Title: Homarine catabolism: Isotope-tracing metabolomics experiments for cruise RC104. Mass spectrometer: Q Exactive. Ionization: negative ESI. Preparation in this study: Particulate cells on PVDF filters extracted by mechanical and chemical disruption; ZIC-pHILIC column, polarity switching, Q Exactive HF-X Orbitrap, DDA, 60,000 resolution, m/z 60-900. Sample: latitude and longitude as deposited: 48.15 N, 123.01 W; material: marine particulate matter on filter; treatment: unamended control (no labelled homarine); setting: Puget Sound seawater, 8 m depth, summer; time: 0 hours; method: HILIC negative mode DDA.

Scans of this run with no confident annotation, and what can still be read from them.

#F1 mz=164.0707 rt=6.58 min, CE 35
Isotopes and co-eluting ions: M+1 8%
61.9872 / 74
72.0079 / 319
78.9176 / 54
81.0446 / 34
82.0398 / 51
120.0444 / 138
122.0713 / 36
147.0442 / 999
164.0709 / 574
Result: The ion is C9H10NO2-. A better scan would help confirm this.

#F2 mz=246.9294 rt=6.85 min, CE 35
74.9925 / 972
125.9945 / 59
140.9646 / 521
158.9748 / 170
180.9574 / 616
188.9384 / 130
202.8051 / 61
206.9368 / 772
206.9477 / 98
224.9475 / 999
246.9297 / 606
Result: Likely inorganic or metal-containing ion.

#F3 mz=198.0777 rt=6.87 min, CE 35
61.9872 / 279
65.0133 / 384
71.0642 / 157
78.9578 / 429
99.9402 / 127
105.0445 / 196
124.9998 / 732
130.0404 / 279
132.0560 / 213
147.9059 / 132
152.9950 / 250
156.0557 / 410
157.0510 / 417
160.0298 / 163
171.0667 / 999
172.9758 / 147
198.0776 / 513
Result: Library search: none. No confident formula. Precursor loses HCN to 171.0667. Fragments with one fitting formula: 157.0510 C7H9O4-.

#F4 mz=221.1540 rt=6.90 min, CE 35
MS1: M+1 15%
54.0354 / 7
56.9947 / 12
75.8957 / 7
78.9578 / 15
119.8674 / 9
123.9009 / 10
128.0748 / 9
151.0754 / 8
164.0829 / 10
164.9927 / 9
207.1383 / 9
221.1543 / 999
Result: Tentative composition C14H21O2-. A better scan would help confirm this.

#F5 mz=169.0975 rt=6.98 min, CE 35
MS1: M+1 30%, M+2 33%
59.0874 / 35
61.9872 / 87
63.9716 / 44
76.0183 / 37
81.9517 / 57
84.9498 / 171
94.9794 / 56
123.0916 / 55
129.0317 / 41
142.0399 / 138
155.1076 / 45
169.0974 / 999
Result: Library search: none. No confident formula. Precursor loses CH2O2 to 123.0916. Fragments with one fitting formula: 59.0874 C4H11-.

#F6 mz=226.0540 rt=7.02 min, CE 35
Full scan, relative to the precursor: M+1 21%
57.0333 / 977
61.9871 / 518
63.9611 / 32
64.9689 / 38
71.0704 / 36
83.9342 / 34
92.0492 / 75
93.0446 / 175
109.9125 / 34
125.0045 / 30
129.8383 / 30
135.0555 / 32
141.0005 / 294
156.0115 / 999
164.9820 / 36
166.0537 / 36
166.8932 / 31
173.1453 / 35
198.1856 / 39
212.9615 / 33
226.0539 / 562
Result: Tentative composition C10H12NO3S-.

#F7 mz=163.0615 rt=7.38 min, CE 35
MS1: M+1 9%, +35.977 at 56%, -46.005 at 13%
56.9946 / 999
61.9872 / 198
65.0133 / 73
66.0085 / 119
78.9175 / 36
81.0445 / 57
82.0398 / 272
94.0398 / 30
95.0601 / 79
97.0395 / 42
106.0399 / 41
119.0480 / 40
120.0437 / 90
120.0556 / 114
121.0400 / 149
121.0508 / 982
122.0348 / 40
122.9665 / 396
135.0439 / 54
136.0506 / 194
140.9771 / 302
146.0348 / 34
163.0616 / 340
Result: Tentative composition C7H7N4O-. Another ion of the same compound would help confirm this.

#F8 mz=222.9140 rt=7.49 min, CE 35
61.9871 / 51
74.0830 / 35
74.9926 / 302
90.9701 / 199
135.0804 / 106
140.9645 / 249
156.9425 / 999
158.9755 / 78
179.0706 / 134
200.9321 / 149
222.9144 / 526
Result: Likely inorganic or metal-containing ion. The spectrum may be mixed.

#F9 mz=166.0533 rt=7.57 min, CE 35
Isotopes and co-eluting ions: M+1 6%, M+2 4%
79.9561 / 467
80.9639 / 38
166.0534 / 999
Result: Likely inorganic or metal-containing ion. A better scan would help confirm this.

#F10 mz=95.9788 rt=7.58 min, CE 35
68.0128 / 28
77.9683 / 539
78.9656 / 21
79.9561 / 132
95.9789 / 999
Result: Likely inorganic or metal-containing ion. The spectrum may be mixed.

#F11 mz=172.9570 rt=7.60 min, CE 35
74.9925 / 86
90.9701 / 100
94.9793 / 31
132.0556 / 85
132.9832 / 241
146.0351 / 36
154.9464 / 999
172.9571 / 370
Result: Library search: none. Tentative formulas, best first: C7H3Cl2O- (22% of fragment height). Precursor loses H2O to 154.9464.

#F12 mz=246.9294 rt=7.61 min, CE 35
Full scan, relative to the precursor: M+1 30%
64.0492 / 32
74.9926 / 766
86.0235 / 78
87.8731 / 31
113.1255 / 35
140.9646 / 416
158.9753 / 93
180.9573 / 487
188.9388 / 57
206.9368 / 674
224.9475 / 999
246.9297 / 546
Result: Likely inorganic or metal-containing ion.

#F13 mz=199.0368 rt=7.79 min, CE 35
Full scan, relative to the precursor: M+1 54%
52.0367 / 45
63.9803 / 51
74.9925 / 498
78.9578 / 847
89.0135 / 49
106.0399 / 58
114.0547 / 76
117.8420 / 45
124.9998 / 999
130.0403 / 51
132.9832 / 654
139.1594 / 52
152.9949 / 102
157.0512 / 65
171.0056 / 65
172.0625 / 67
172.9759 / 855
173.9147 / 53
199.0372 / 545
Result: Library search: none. No confident formula. Precursor loses C2H6O to 152.9949.

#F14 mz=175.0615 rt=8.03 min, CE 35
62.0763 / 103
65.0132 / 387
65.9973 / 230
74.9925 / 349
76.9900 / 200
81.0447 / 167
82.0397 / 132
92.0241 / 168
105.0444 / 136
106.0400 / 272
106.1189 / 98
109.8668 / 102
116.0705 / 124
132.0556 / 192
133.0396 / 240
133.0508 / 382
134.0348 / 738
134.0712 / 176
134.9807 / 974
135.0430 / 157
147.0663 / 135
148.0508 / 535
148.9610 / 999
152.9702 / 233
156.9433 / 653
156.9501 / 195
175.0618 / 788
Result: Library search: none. No confident formula. Precursor loses HCN to 148.0508, CO to 147.0663, C2H2O to 133.0508, HNCO to 132.0556.

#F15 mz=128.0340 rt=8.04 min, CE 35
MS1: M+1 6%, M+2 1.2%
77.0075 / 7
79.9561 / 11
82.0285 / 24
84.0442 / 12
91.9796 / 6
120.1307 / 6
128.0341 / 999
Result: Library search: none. No confident formula. Precursor loses CO2 to 84.0442, CH2O2 to 82.0285.

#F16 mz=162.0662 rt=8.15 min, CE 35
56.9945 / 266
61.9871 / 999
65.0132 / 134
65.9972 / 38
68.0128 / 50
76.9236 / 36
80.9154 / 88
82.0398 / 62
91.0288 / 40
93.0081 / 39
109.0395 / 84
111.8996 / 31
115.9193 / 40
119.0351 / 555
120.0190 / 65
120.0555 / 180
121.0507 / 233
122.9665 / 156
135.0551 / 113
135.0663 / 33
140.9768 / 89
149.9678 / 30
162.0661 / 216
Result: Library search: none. No confident formula. The spectrum may be mixed.

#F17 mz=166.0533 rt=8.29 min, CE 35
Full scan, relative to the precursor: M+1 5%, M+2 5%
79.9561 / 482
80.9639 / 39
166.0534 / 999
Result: Likely inorganic or metal-containing ion. A better scan would help confirm this.

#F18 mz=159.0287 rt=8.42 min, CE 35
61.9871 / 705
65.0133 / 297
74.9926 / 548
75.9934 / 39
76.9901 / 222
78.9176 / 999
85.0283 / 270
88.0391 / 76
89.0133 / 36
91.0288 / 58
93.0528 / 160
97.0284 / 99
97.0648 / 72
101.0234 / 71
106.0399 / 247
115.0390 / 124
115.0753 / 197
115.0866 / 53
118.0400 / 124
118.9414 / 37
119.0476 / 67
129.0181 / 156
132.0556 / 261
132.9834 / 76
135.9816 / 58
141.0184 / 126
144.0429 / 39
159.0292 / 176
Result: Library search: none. No confident formula. The spectrum may be mixed.

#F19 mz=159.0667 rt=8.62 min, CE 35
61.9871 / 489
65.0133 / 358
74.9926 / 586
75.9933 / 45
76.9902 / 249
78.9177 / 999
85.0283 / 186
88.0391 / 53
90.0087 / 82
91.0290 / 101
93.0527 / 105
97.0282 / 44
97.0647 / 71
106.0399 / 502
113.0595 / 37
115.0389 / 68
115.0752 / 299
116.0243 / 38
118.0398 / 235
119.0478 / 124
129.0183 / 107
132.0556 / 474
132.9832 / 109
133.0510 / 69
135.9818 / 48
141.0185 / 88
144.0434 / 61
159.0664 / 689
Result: Tentative composition C8H7N4-. A better scan would help confirm this.
